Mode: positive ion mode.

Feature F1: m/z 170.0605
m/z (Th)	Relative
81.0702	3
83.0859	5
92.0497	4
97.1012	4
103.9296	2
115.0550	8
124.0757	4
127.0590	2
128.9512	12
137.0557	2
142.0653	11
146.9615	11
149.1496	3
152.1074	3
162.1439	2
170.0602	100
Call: Ion formula C11H8NO+; adduct and structure open. Eluted at 72 s.

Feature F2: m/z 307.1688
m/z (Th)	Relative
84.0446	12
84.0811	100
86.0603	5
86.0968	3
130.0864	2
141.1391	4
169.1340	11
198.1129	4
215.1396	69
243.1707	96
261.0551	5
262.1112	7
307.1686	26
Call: Ranked ion formulas (unconfirmed): C13H27N2O4S+, score 0.79. If right, neutral C13H26N2O4S, [M+H]+. Under C13H27N2O4S+: peaks explained: 262.1112 C11H20NO4S+, 243.1707 C12H23N2O3+, 215.1396 C10H19N2O3+, 169.1340 C9H17N2O+, 86.0603 C4H8NO+, 84.0811 C5H10N+, 84.0446 C4H6NO+. Eluted at 66 s.

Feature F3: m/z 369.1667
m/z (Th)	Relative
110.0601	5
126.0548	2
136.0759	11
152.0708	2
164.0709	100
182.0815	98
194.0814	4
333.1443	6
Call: Tentative composition C17H25N2O7+. Another ion of the same compound would help confirm this. Confidence 0.78. Eluted at 98 s.
Fragment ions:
m/z 333.1443 C17H21N2O5+ loss of 2 H2O
m/z 194.0814 C10H12NO3+
m/z 182.0815 C9H12NO3+
m/z 164.0709 C9H10NO2+
m/z 136.0759 C8H10NO+
m/z 110.0601 C6H8NO+

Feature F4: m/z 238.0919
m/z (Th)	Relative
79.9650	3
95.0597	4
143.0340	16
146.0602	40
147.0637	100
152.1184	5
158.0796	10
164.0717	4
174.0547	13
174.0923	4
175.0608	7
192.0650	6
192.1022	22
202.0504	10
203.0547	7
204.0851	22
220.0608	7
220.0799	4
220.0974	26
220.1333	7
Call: Tentative composition C11H13N2O4+. The selected precursor is its M+1 isotope peak. Eluted at 31 s.

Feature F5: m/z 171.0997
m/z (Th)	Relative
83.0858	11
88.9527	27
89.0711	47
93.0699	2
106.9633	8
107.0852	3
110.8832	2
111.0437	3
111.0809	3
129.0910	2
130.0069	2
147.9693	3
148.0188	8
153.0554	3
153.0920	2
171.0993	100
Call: By mass alone: 107.0852 C8H11+. Eluted at 93 s.

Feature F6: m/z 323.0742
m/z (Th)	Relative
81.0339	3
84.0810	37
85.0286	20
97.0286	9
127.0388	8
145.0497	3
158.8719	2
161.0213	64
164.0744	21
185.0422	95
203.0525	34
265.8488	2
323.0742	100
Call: Neutral losses: C6H10O5 to 161.0213. By mass alone: 97.0286 C5H5O2+, 85.0286 C4H5O2+, 84.0810 C5H10N+. Possible markers: 84.0810 (lysine or pipecolate immonium). Eluted at 84 s.

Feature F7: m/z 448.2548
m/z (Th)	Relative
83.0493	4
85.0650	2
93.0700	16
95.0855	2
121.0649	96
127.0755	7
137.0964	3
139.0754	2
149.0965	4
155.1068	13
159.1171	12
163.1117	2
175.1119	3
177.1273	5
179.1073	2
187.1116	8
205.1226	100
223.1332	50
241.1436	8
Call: Tentative composition C21H38NO9+. Confidence 0.60. Eluted at 86 s.
Fragment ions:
m/z 241.1436 C13H21O4+
m/z 223.1332 C13H19O3+
m/z 205.1226 C13H17O2+
m/z 187.1116 C13H15O+
m/z 177.1273 C12H17O+
m/z 159.1171 C12H15+
m/z 155.1068 C9H15O2+
m/z 127.0755 C7H11O2+
m/z 121.0649 C8H9O+
m/z 93.0700 C7H9+

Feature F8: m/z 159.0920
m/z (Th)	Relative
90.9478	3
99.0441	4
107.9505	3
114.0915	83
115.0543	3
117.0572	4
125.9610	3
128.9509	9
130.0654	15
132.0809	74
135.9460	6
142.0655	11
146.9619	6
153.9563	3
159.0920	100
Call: Ion formula C10H11N2+; adduct and structure open. Confidence 1.00. Eluted at 62 s.
Fragment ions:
m/z 159.0920 C10H11N2+ (precursor)
m/z 142.0655 C10H8N+ loss of NH3
m/z 132.0809 C9H10N+ loss of HCN
m/z 130.0654 C9H8N+ loss of CH3N

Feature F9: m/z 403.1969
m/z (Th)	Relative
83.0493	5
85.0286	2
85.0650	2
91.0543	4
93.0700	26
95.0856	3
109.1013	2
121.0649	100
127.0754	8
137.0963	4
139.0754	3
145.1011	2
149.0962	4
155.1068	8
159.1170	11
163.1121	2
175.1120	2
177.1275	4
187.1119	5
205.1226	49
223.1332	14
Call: Likely formula C19H30O9 ([M+H]+, ion C19H31O9+). Confidence 0.84. Eluted at 85 s.
Fragment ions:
m/z 223.1332 C13H19O3+
m/z 205.1226 C13H17O2+
m/z 187.1119 C13H15O+
m/z 177.1275 C12H17O+
m/z 159.1170 C12H15+
m/z 155.1068 C9H15O2+
m/z 149.0962 C10H13O+
m/z 127.0754 C7H11O2+
m/z 121.0649 C8H9O+
m/z 93.0700 C7H9+
m/z 83.0493 C5H7O+

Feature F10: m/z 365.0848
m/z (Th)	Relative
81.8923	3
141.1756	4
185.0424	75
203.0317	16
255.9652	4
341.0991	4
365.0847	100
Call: [M+Na]+ of C15H18O9; a weak lead is Caffeic acid hexoside, O=C(C=Cc1ccc(O)c(O)c1)OC1OC(CO)C(O)C(O)C1O or something close to it. Confidence 0.59. Eluted at 73 s.
Possible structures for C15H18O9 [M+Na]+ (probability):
Caffeic acid hexoside, O=C(C=Cc1ccc(O)c(O)c1)OC1OC(CO)C(O)C(O)C1O 0.28
Caffeic acid 3-glucoside, O=C(O)C=Cc1ccc(O)c(OC2OC(CO)C(O)C(O)C2O)c1 0.06
Glucocaffeic acid, O=C(O)C=Cc1ccc(OC2OC(CO)C(O)C(O)C2O)c(O)c1 0.06
O=C(O)C(=Cc1ccc(O)cc1)OC1OC(CO)C(O)C(O)C1O 0.05
not listed 0.55
Fragment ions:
m/z 365.0847 C15H18NaO9+ (precursor)
m/z 203.0317 C9H8NaO4+
m/z 185.0424 C6H10NaO5+

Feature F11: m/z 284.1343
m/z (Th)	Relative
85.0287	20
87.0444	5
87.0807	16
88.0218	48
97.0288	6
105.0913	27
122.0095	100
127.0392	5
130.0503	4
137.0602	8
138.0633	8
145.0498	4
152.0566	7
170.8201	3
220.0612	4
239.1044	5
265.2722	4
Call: By mass alone: 105.0913 C5H13O2+, 87.0807 C5H11O+, 87.0444 C4H7O2+. Eluted at 32 s.

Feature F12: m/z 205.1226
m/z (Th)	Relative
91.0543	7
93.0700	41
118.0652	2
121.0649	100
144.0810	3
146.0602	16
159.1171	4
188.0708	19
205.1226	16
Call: Ion formula C13H17O2+; adduct and structure open. A better scan would help confirm this. Confidence 0.98. Eluted at 87 s.
Fragment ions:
m/z 205.1226 C13H17O2+ (precursor)
m/z 159.1171 C12H15+ loss of CH2O2
m/z 121.0649 C8H9O+ loss of C5H8O
m/z 93.0700 C7H9+
m/z 91.0543 C7H7+

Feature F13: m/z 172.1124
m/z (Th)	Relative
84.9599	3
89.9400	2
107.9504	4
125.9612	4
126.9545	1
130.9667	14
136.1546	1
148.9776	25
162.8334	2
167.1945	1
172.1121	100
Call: Reads as inorganic or metal-containing ion. Confidence 0.80. Eluted at 60 s.

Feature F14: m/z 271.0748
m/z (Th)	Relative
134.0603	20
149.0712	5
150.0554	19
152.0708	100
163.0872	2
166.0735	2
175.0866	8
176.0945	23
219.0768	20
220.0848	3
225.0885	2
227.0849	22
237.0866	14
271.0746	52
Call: Tentatively Cc1ncc(CO)c(C2NC(C(=O)O)CS2)c1O (C11H14N2O4S, [M+H]+). Confidence 0.56. Eluted at 33 s.
Possible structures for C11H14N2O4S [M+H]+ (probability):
Cc1ncc(CO)c(C2NC(C(=O)O)CS2)c1O 0.56
Cc1ncc(CO)c(C=NC(CS)C(=O)O)c1O (in silico) 0.07
not listed 0.37
Fragment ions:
m/z 271.0746 C11H15N2O4S+ (precursor)
m/z 237.0866 C11H13N2O4+ loss of H2S
m/z 227.0849 C10H15N2O2S+ loss of CO2
m/z 219.0768 C11H11N2O3+ loss of H4OS
m/z 176.0945 C10H12N2O+•
m/z 175.0866 C10H11N2O+ loss of CH4O3S
m/z 152.0708 C8H10NO2+
m/z 150.0554 C8H8NO2+
m/z 149.0712 C8H9N2O+
m/z 134.0603 C8H8NO+

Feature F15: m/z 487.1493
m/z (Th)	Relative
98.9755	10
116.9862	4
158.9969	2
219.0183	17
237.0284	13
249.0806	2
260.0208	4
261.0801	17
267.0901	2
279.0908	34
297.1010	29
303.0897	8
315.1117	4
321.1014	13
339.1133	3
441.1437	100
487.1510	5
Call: Ranked ion formulas (unconfirmed): C19H27N4O9S+, score 0.10. Neutral losses: CH2O2 to 441.1437. Eluted at 87 s.

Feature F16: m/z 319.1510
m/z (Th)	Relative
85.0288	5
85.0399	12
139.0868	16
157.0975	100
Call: Tentative composition C13H23N2O7+. Confidence 0.64. Eluted at 33 s.
Fragment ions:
m/z 157.0975 C7H13N2O2+
m/z 139.0868 C7H11N2O+
m/z 85.0399 C3H5N2O+
m/z 85.0288 C4H5O2+

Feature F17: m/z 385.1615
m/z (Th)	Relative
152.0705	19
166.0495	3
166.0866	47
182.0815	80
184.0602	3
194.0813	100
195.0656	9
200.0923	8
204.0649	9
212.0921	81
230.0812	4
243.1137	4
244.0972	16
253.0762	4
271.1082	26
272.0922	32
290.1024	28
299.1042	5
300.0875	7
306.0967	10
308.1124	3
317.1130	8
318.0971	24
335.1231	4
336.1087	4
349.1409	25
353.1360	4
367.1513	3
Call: Tentative composition C17H25N2O8+. Another ion of the same compound would help confirm this. Confidence 0.88. Eluted at 39 s.
Fragment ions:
m/z 353.1360 C16H21N2O7+ loss of CH4O
m/z 349.1409 C17H21N2O6+ loss of 2 H2O
m/z 336.1087 C16H18NO7+ loss of CH7NO
m/z 318.0971 C16H16NO6+ loss of CH9NO2
m/z 317.1130 C16H17N2O5+ loss of CH8O3
m/z 306.0967 C15H16NO6+ loss of C2H9NO2
m/z 300.0875 C16H14NO5+ loss of CH11NO3
m/z 299.1042 C16H15N2O4+ loss of CH10O4
m/z 290.1024 C15H16NO5+ loss of C2H9NO3
m/z 272.0922 C15H14NO4+
m/z 271.1082 C15H15N2O3+
m/z 244.0972 C14H14NO3+
m/z 243.1137 C14H15N2O2+
m/z 212.0921 C10H14NO4+
m/z 204.0649 C11H10NO3+
m/z 200.0923 C9H14NO4+
m/z 195.0656 C10H11O4+
m/z 194.0813 C10H12NO3+
m/z 182.0815 C9H12NO3+
m/z 166.0866 C9H12NO2+
m/z 152.0705 C8H10NO2+

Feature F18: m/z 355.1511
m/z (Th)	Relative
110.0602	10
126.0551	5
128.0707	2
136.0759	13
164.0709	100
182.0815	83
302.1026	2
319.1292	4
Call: Tentative composition C16H23N2O7+. Another ion of the same compound would help confirm this. Confidence 0.72. Eluted at 37 s.
Fragment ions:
m/z 319.1292 C16H19N2O5+ loss of 2 H2O
m/z 182.0815 C9H12NO3+
m/z 164.0709 C9H10NO2+
m/z 136.0759 C8H10NO+
m/z 126.0551 C6H8NO2+
m/z 110.0602 C6H8NO+

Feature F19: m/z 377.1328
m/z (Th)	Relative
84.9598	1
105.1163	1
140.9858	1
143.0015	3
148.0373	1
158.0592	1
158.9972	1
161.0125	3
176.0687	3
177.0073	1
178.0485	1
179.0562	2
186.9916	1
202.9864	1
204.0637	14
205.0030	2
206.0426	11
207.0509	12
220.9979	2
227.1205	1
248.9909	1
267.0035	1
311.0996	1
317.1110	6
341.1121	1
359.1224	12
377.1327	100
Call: Neutral losses: H2O to 359.1224, C2H4O2 to 317.1110. Eluted at 36 s.

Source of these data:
Source: Cucumis melo (melon)
Acquired on: Q Exactive
Run details: time: 5 days; treatment: Bacillus subtilis triple mutant alone; material: leaves
Project: bacterized leaves
